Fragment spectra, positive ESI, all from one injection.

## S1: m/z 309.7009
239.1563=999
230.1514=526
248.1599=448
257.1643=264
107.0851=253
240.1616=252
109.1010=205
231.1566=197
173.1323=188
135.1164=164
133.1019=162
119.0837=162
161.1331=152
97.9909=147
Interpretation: Fragments with one fitting formula: 109.1010 C8H13+, 107.0851 C8H11+. Retention time: 7.8 min.

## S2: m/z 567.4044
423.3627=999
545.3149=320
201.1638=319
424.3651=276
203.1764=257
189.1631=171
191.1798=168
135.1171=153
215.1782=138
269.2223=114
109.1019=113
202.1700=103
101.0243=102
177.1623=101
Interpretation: Tentative composition C36H55O5+. This scan alone may not settle the call. (p = 0.82). Retention time: 8.1 min.
Fragment ions: 101.0243 = C4H5O3+ | 109.1019 = C8H13+ | 135.1171 = C10H15+ | 189.1631 = C14H21+ | 191.1798 = C14H23+ | 201.1638 = C15H21+ | 423.3627 = C30H47O+

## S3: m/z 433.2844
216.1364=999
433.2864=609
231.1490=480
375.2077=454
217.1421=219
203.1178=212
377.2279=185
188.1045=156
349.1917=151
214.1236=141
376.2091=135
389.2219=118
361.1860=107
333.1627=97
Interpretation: Ion formula C28H37N2O2+; adduct and structure open. This scan alone may not settle the call. Retention time: 9.1 min.

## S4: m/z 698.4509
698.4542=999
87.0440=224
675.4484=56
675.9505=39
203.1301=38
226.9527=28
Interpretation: Reads as siloxane background ion. This scan alone may not settle the call. (p = 0.88). Retention time: 9.7 min.

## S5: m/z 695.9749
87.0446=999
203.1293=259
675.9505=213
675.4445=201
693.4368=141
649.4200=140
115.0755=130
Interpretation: Fragments with one fitting formula: 115.0755 C6H11O2+, 87.0446 C4H7O2+. Retention time: 9.7 min.

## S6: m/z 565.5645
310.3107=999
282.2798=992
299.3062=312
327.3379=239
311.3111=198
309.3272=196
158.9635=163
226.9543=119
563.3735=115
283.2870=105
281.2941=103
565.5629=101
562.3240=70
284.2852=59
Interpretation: Likely N-[2-(hexadecanoylamino)ethyl]octadecanamide, CCCCCCCCCCCCCCCCCC(=O)NCCNC(=O)CCCCCCCCCCCCCCC or a close isomer (C36H72N2O2, [M+H]+). (p = 0.72). Retention time: 10.5 min.
Possible structures for C36H72N2O2 [M+H]+ (probability): N-[2-(hexadecanoylamino)ethyl]octadecanamide, CCCCCCCCCCCCCCCCCC(=O)NCCNC(=O)CCCCCCCCCCCCCCC (0.72) | something else (0.28)
Fragment ions: 282.2798 = C18H36NO+ | 299.3062 = C18H39N2O+ | 309.3272 = C20H41N2+ | 310.3107 = C20H40NO+ | 327.3379 = C20H43N2O+ | 565.5629 = C36H73N2O2+ precursor

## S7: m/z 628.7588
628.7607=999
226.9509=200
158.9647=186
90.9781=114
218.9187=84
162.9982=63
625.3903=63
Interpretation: Reads as inorganic or metal-containing ion. (p = 0.80). Retention time: 11.1 min.

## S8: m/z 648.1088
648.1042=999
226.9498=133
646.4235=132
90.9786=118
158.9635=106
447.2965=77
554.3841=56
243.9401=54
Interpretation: Reads as inorganic or metal-containing ion. (p = 0.80). Retention time: 11.3 min.

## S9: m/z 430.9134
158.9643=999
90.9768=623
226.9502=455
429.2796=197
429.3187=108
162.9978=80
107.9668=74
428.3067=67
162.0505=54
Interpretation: Reads as salt cluster ion (C6H6O12Na7+). (p = 0.84). Retention time: 11.4 min.

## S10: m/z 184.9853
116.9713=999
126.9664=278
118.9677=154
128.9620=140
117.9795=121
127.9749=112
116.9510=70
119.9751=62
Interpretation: Reads as inorganic or metal-containing ion. (p = 0.80). Retention time: 11.5 min.

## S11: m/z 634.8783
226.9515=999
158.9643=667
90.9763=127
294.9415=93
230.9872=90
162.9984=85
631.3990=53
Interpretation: Reads as inorganic or metal-containing ion. (p = 0.80). Retention time: 11.6 min.

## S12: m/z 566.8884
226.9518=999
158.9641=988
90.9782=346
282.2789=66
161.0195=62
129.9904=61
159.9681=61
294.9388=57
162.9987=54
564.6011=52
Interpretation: Reads as inorganic or metal-containing ion. (p = 0.80). Retention time: 11.6 min.

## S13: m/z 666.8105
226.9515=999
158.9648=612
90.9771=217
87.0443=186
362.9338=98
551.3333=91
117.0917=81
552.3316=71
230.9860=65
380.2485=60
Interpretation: Reads as inorganic or metal-containing ion. (p = 0.80). Retention time: 11.7 min.

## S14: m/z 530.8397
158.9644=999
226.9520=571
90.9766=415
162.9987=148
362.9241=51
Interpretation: Reads as salt cluster ion (C5H9O12Cl2Na7K+). (p = 0.85). Retention time: 11.9 min.

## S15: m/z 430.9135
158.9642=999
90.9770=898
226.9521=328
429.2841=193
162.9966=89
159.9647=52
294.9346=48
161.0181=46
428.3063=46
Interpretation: Reads as salt cluster ion (C6H6O12Na7+). (p = 0.84). Retention time: 11.9 min.

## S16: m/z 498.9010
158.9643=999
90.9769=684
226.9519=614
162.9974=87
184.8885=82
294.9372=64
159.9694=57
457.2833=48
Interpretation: Reads as salt cluster ion (C7H3O10F6Na6+). (p = 0.96). Retention time: 11.9 min.

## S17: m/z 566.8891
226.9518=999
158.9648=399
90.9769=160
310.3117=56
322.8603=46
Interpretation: Reads as inorganic or metal-containing ion. (p = 0.80). Retention time: 12.2 min.

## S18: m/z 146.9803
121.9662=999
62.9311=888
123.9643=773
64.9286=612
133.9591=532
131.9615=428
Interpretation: Reads as inorganic or metal-containing ion. (p = 0.80). Retention time: 12.2 min.

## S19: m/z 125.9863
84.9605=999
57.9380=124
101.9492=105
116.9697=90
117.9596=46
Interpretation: Reads as inorganic or metal-containing ion. (p = 0.65). Retention time: 12.3 min.

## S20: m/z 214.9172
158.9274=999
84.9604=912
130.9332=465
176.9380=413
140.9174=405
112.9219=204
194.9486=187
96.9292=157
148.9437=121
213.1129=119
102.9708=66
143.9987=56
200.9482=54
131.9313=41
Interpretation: Reads as inorganic or metal-containing ion. (p = 0.80). Retention time: 12.4 min.

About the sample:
Sample origin: Mus musculus
MS platform: maXis
Preparation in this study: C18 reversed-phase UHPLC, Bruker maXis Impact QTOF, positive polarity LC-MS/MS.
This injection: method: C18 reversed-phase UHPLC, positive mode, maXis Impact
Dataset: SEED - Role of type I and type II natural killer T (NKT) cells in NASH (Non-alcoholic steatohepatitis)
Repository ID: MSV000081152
